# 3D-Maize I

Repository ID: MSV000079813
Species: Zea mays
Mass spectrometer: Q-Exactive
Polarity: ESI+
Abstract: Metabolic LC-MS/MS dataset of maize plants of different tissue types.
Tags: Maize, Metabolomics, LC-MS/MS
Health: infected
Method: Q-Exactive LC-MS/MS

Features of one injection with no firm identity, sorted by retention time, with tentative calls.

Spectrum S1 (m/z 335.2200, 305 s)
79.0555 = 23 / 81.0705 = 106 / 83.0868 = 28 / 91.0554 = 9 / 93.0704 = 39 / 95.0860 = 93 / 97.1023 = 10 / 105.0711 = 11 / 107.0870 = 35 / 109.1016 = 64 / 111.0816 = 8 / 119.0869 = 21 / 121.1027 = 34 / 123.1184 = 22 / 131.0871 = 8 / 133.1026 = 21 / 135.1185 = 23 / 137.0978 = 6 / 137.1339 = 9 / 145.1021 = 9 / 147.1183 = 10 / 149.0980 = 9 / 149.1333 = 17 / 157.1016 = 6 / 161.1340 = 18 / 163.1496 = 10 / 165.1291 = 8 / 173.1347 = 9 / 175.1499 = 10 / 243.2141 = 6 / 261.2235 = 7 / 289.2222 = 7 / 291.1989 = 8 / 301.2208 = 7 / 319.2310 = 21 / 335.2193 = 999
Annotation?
Low-mass fragments fit 149.1333 C11H17+, 109.1016 C8H13+, 95.0860 C7H11+, 93.0704 C7H9+, 81.0705 C6H9+. Candidate ion formulas, none certain: C20H31O4+ 0.18. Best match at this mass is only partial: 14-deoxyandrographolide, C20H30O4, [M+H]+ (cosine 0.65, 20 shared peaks).

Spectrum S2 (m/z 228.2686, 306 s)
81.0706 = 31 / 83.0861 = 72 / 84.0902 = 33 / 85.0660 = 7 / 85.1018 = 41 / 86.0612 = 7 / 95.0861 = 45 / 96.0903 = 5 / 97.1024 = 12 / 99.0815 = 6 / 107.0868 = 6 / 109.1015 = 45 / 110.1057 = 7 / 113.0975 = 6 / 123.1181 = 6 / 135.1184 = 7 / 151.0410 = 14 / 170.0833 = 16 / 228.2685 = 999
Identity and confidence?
The ion is C15H34N+.

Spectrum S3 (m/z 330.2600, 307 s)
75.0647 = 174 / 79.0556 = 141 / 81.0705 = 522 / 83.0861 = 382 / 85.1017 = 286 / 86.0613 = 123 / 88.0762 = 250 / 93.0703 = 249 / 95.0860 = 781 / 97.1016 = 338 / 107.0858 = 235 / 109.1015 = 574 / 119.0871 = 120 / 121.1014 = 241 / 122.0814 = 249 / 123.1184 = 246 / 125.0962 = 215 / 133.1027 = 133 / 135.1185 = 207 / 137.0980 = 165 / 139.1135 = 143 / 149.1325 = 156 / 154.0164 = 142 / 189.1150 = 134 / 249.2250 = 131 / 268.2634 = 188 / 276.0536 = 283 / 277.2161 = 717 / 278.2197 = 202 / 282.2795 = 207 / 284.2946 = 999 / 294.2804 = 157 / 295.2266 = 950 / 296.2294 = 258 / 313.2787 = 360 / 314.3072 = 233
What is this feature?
Low-mass fragments fit 122.0814 C4H12NO3+, 121.1014 C9H13+, 109.1015 C8H13+, 107.0858 C8H11+, 97.1016 C7H13+, 95.0860 C7H11+, 93.0703 C7H9+, 88.0762 C4H10NO+, 85.1017 C6H13+, 83.0861 C6H11+, 81.0705 C6H9+.

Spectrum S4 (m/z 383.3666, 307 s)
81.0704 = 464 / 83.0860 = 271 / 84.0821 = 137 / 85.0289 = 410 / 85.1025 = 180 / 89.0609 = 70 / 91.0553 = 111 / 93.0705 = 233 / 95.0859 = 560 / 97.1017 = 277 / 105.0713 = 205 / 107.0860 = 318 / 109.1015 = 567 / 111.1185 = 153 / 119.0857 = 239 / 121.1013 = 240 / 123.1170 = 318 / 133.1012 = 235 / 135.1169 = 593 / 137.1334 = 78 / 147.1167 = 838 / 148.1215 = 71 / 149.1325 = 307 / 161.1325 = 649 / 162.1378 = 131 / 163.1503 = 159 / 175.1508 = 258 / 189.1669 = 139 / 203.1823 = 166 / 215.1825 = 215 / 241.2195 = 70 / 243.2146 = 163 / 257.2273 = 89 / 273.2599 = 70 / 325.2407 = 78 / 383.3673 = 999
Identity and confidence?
Low-mass fragments fit 161.1325 C12H17+, 149.1325 C11H17+, 147.1167 C11H15+, 137.1334 C10H17+, 135.1169 C10H15+, 133.1012 C10H13+, 123.1170 C9H15+, 121.1013 C9H13+, 119.0857 C9H11+, 109.1015 C8H13+, 107.0860 C8H11+, 97.1017 C7H13+, 95.0859 C7H11+, 93.0705 C7H9+, 85.0289 C4H5O2+, 83.0860 C6H11+, 81.0704 C6H9+.

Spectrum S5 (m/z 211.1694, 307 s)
81.0705 = 457 "C6H9+" / 83.0862 = 272 "C6H11+" / 85.0290 = 841 "C4H5O2+" / 85.0662 = 286 / 88.0771 = 128 / 91.0547 = 239 "C7H7+" / 93.0714 = 110 / 95.0505 = 116 / 95.0860 = 854 "C7H11+" / 97.0653 = 438 "C6H9O+" / 97.1017 = 221 "C7H13+" / 99.0445 = 749 "C5H7O2+" / 105.0352 = 121 / 107.0858 = 194 "C8H11+" / 109.0664 = 133 / 109.1015 = 652 "C8H13+" / 111.0443 = 252 "C6H7O2+" / 111.0820 = 124 / 113.0613 = 171 / 113.0976 = 150 / 115.1121 = 410 "C7H15O+ (loss of C6H8O)" / 121.1027 = 168 / 123.0807 = 188 "C8H11O+ (loss of C5H12O)" / 123.1172 = 300 "C9H15+ (loss of C4H8O2)" / 127.0770 = 164 / 130.0879 = 288 / 135.1168 = 305 "C10H15+ (loss of C3H8O2)" / 137.0982 = 130 / 151.1132 = 102 / 151.1504 = 132 / 165.1660 = 367 / 175.1506 = 160 / 181.1248 = 139 / 193.1586 = 469 "C13H21O+ (loss of H2O)" / 194.1645 = 123 / 211.1691 = 999 "C13H23O2+ precursor"
Which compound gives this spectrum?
Likely formula C13H22O2 ([M+H]+, ion C13H23O2+). Estimated probability 0.77.

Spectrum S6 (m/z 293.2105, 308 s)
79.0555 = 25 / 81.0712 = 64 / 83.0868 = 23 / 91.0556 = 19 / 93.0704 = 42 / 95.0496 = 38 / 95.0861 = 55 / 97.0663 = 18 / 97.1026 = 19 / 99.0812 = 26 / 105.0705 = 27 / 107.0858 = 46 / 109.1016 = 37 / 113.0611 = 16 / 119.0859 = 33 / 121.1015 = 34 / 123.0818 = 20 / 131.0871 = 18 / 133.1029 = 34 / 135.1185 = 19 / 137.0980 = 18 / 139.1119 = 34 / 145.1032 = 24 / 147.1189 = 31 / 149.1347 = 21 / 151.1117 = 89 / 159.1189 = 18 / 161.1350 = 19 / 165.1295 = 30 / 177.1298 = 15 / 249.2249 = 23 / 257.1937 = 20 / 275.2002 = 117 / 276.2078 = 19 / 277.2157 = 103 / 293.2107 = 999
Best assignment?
The ion is C18H29O3+.

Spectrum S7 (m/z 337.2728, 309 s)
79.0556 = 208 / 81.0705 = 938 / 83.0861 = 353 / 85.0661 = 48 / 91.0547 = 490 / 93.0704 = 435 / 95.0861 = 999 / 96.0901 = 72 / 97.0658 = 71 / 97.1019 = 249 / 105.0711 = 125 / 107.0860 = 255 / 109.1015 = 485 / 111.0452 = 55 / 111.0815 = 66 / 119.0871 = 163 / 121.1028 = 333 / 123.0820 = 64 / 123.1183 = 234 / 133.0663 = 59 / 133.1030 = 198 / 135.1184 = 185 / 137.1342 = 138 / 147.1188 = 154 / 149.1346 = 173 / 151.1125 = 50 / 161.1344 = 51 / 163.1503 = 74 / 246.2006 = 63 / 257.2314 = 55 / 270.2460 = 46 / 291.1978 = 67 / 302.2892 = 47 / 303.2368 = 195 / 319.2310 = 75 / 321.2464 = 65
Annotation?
Candidate ion formulas, none certain: C21H37O3+ 0.61. Assuming C21H37O3+: peaks explained: 151.1125 C10H15O+, 111.0815 C7H11O+, 111.0452 C6H7O2+, 109.1015 C8H13+, 107.0860 C8H11+, 105.0711 C8H9+, 97.1019 C7H13+, 97.0658 C6H9O+, 95.0861 C7H11+, 93.0704 C7H9+, 91.0547 C7H7+, 83.0861 C6H11+, 81.0705 C6H9+.

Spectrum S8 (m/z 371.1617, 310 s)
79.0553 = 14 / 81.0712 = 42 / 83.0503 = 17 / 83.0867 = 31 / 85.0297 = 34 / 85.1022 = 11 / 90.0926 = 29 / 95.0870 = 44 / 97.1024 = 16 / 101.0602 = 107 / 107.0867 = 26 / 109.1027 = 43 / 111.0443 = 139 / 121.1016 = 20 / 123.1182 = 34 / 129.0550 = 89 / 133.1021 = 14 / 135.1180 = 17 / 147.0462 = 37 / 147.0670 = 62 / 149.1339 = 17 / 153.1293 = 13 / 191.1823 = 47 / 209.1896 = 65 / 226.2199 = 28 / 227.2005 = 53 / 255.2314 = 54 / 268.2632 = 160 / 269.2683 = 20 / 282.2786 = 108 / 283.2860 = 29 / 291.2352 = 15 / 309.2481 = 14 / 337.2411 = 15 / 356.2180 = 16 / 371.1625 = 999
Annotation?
Low-mass fragments fit 147.0670 C7H7N4+, 135.1180 C10H15+, 133.1021 C10H13+, 129.0550 C6H9O3+, 121.1016 C9H13+, 111.0443 C6H7O2+, 101.0602 C5H9O2+.

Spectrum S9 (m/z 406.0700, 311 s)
89.0602 = 139 / 133.0858 = 56 / 251.0023 = 999 "C13H9Cl2O+" / 252.0056 = 163 / 252.9992 = 454 / 337.0390 = 137 / 339.0365 = 74 / 406.0716 = 190 "C19H18Cl2N3O3+ precursor"
Annotation?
Likely Difenoconazole, CC1COC(Cn2cncn2)(c2ccc(Oc3ccc(Cl)cc3)cc2Cl)O1 (C19H17Cl2N3O3, [M+H]+). Class: Benzene and substituted derivatives. Estimated probability 0.88.
Candidates for C19H17Cl2N3O3 [M+H]+, with the chance of each: Difenoconazole, CC1COC(Cn2cncn2)(c2ccc(Oc3ccc(Cl)cc3)cc2Cl)O1 (0.88); other (0.12)

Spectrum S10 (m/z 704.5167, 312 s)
81.0705 = 84 "C6H9+" / 83.0861 = 67 "C6H11+" / 85.1017 = 240 "C6H13+" / 87.0446 = 97 "C4H7O2+" / 89.0602 = 999 "C4H9O2+" / 90.0645 = 44 / 95.0859 = 99 "C7H11+" / 109.1017 = 43 "C8H13+" / 117.0912 = 90 "C6H13O2+" / 133.0859 = 507 "C6H13O3+" / 134.0911 = 41 / 177.1120 = 172 "C8H17O4+" / 184.0736 = 85 / 229.2163 = 69 "C14H29O2+" / 447.3470 = 43 / 565.4859 = 40 / 575.5029 = 295 / 576.5062 = 147
What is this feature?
[M+NH4]+ of C34H70O13; a weak lead is CCCCCCCCCCOCCOCCOCCOCCOCCOCCOCCOCCOCCOCCOCCOCCO or something close to it. Estimated probability 0.52.
Candidates for C34H70O13 [M+NH4]+, with the chance of each: CCCCCCCCCCOCCOCCOCCOCCOCCOCCOCCOCCOCCOCCOCCOCCO (0.52); other (0.48)

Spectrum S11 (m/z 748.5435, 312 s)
81.0713 = 46 / 83.0869 = 43 / 85.1017 = 224 "C6H13+" / 87.0446 = 142 "C4H7O2+" / 89.0602 = 999 "C4H9O2+" / 90.0645 = 44 / 95.0870 = 56 / 117.0926 = 108 / 133.0860 = 547 "C6H13O3+" / 177.1121 = 170 "C8H17O4+" / 184.0760 = 50 "C12H10NO+" / 185.1927 = 42 / 229.2158 = 69 "C14H29O2+" / 273.2469 = 48 / 575.5146 = 52 / 576.5054 = 59 / 577.5151 = 67
Which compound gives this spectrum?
[M+NH4]+ of C36H74O14; a weak lead is CCCCCCCCCCOCCOCCOCCOCCOCCOCCOCCOCCOCCOCCOCCOCCOCCO or something close to it. This scan alone may not settle the call. Estimated probability 0.53.
Candidates for C36H74O14 [M+NH4]+, with the chance of each: CCCCCCCCCCOCCOCCOCCOCCOCCOCCOCCOCCOCCOCCOCCOCCOCCO (0.53); other (0.47)

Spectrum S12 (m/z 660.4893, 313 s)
85.1017 = 209 "C6H13+" / 87.0446 = 86 "C4H7O2+" / 89.0602 = 999 "C4H9O2+" / 90.0644 = 48 / 117.0913 = 91 "C6H13O2+" / 133.0860 = 522 "C6H13O3+" / 134.0897 = 40 / 177.1122 = 153 "C8H17O4+" / 229.2160 = 72 "C14H29O2+" / 273.2425 = 44 "C16H33O3+"
What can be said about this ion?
[M+NH4]+ of C32H66O12; a weak lead is CCCCCCCCCCOCCOCCOCCOCCOCCOCCOCCOCCOCCOCCOCCO or something close to it. Class: Organooxygen compounds. Estimated probability 0.59.
Candidates for C32H66O12 [M+NH4]+, with the chance of each: CCCCCCCCCCOCCOCCOCCOCCOCCOCCOCCOCCOCCOCCOCCO (0.59); other (0.41)

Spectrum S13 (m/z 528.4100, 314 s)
85.1017 = 232 "C6H13+" / 87.0446 = 46 "C4H7O2+" / 89.0602 = 999 "C4H9O2+" / 90.0635 = 51 / 117.0912 = 61 "C6H13O2+" / 133.0860 = 536 "C6H13O3+" / 134.0892 = 43 / 177.1120 = 180 "C8H17O4+" / 185.1899 = 40 "C12H25O+" / 229.2160 = 82 "C14H29O2+" / 273.2419 = 47 "C16H33O3+" / 371.2271 = 53 "C16H35O9+" / 511.3839 = 83 "C26H55O9+ (loss of NH3)"
Which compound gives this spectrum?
[M+NH4]+ of C26H54O9; a weak lead is CCCCCCCCCCOCCOCCOCCOCCOCCOCCOCCOCCO or something close to it. Estimated probability 0.69.
Candidates for C26H54O9 [M+NH4]+, with the chance of each: CCCCCCCCCCOCCOCCOCCOCCOCCOCCOCCOCCO (0.69); other (0.31)

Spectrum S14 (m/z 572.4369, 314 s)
85.1017 = 228 "C6H13+" / 87.0446 = 65 "C4H7O2+" / 89.0602 = 999 "C4H9O2+" / 90.0635 = 49 / 117.0912 = 82 "C6H13O2+" / 133.0860 = 554 "C6H13O3+" / 134.0894 = 46 / 177.1121 = 189 "C8H17O4+" / 229.2160 = 76 "C14H29O2+" / 273.2422 = 57 "C16H33O3+" / 555.4103 = 61 "C28H59O10+ (loss of NH3)"
Which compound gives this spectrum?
[M+NH4]+ of C28H58O10; a weak lead is CCCCCCCCCCOCCOCCOCCOCCOCCOCCOCCOCCOCCO or something close to it. Estimated probability 0.51.
Candidates for C28H58O10 [M+NH4]+, with the chance of each: CCCCCCCCCCOCCOCCOCCOCCOCCOCCOCCOCCOCCO (0.51); CC(C)CCCCCCCOCCOCCOCCOCCOCCOCCOCCOCCOCCO (0.04); other (0.45)

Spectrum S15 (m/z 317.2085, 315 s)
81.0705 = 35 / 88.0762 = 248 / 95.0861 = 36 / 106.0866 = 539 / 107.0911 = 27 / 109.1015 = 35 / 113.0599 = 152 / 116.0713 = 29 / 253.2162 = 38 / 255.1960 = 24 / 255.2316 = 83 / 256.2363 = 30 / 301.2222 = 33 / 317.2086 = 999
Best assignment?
Best ion formula, uncertain: C18H30NaO3+. This scan alone may not settle the call.

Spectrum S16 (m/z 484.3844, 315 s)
85.1017 = 262 "C6H13+" / 87.0446 = 42 "C4H7O2+" / 89.0602 = 999 "C4H9O2+" / 90.0635 = 42 / 117.0913 = 52 "C6H13O2+" / 133.0860 = 555 "C6H13O3+" / 134.0893 = 47 / 141.1637 = 41 "C10H21+" / 177.1121 = 164 "C8H17O4+" / 185.1898 = 40 "C12H25O+" / 229.2161 = 81 "C14H29O2+" / 273.2422 = 56 / 313.2735 = 215 / 314.2768 = 43 / 327.2012 = 80 "C14H31O8+" / 467.3576 = 130 "C24H51O8+ (loss of NH3)" / 468.3615 = 47
Which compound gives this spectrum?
[M+NH4]+ of C24H50O8; a weak lead is CCCCCCCCCCOCCOCCOCCOCCOCCOCCOCCO or something close to it. Class: Organooxygen compounds. Estimated probability 0.65.
Candidates for C24H50O8 [M+NH4]+, with the chance of each: CCCCCCCCCCOCCOCCOCCOCCOCCOCCOCCO (0.65); other (0.35)
